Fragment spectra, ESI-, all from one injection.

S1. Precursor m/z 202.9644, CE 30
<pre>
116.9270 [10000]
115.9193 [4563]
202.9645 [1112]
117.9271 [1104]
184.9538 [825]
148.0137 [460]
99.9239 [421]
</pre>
Likely inorganic or metal-containing ion. Estimated probability 0.80. Elutes at 811 s.

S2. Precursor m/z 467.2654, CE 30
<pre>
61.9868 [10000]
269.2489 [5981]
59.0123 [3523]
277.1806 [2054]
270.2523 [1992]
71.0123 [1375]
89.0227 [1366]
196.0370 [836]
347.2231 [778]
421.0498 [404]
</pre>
By mass alone: 89.0227 C3H5O3-, 71.0123 C3H3O2-, 59.0123 C2H3O2-. Formula: undetermined. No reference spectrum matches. Elutes at 799 s.

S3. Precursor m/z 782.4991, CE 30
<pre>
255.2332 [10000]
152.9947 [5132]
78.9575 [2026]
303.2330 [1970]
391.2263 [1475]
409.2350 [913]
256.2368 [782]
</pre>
The ion is C42H73NO10P-. Elutes at 784 s.

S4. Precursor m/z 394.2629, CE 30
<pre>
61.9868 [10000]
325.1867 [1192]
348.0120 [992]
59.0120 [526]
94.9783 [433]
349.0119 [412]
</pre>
By mass alone: 59.0120 C2H3O2-. Candidate ion formulas, none certain: C19H40NO5S- 0.19. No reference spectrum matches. Elutes at 807 s.

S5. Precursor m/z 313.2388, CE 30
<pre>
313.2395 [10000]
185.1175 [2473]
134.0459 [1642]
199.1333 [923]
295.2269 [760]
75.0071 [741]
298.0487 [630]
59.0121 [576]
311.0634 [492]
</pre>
Losses from the precursor: H2O to 295.2269. By mass alone: 75.0071 C2H3O3-, 59.0121 C2H3O2-. Formula: undetermined. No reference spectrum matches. Elutes at 804 s.

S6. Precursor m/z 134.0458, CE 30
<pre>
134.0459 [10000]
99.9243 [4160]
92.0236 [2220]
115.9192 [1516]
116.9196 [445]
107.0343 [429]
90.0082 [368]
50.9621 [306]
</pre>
The ion is C5H4N5-. Elutes at 810 s.

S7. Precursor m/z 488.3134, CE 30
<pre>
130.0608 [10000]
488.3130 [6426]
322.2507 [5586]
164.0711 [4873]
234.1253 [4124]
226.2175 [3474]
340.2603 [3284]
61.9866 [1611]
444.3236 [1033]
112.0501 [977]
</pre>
Losses from the precursor: CO2 to 444.3236. Formula: undetermined. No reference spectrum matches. Elutes at 783 s.

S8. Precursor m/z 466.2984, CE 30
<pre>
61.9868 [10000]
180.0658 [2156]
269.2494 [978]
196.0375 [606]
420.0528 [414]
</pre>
Candidate ion formulas, none certain: C22H44NO9- 0.34. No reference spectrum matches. The spectrum may be mixed. Elutes at 811 s.

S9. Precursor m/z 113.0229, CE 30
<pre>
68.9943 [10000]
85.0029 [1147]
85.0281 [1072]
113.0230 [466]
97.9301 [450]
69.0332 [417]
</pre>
Likely formula C5H6O3 ([M-H]-, ion C5H5O3-). Much of the strong signal is not assigned to this ion. The spectrum may be mixed. Elutes at 781 s.

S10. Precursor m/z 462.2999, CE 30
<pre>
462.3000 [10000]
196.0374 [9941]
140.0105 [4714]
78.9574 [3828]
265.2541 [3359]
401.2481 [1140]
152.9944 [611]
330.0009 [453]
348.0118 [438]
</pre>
Candidate ion formulas, none certain: C23H45NO6P- 0.31. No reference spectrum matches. Elutes at 789 s.

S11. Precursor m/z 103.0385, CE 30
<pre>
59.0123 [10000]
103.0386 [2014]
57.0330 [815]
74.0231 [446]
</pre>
By mass alone: 59.0123 C2H3O2-, 57.0330 C3H5O-. Formula: undetermined. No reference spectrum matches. Elutes at 792 s.

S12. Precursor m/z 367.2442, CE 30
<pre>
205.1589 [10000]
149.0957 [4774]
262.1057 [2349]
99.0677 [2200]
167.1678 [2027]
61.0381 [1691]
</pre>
Formula: undetermined. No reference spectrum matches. Elutes at 803 s.

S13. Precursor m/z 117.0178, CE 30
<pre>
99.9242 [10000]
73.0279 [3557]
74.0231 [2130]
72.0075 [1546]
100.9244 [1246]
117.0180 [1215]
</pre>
The ion is C4H5O4-. This scan alone may not settle the call. The spectrum may be mixed. Elutes at 793 s.

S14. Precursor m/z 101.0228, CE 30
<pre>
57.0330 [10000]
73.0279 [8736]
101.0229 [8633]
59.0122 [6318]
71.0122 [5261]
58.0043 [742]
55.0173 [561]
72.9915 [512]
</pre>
Losses from the precursor: CO to 73.0279, CH2O to 71.0122, C2H2O to 59.0122, CO2 to 57.0330. By mass alone: 73.0279 C3H5O2-, 72.9915 C2HO3-, 71.0122 C3H3O2-, 59.0122 C2H3O2-, 57.0330 C3H5O-, 55.0173 C3H3O-. Formula: undetermined. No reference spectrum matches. Elutes at 794 s.

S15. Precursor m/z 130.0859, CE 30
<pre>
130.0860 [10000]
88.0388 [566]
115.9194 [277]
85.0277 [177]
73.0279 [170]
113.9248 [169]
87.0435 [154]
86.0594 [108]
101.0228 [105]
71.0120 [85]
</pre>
Likely formula C6H13NO2 ([M-H]-, ion C6H12NO2-). Estimated probability 0.81. Elutes at 811 s.
Assigned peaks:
71.0120: C3H3O2-
73.0279: C3H5O2-
85.0277: C4H5O2-
86.0594: C4H8NO-
87.0435: C4H7O2-
88.0388: C3H6NO2-
130.0860: precursor

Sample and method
Species: Mus musculus
Instrument: Thermo Q Exactive Orbitrap
Method: negative mode
Strain: C57BL/6
Treatment: unilateral ischemia-reperfusion (UIR)
Material: kidney
Time: day 21 after surgery
This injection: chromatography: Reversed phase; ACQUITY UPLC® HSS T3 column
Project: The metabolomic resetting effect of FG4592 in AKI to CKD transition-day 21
